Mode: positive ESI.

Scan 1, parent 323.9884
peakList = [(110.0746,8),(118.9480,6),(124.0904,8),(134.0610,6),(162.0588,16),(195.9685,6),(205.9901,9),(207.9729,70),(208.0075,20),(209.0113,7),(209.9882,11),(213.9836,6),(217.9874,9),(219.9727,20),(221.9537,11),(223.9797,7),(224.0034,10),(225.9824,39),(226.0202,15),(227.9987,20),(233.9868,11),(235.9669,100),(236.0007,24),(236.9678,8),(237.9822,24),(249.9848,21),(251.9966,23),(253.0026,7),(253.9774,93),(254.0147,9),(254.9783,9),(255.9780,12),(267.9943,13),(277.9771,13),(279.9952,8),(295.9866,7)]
Likely inorganic or metal-containing ion. tR 52 s.

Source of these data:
Instrument: impact
Run type: pooled QC
Method: LC-MS C18 positive ESI, maXis Impact
Repository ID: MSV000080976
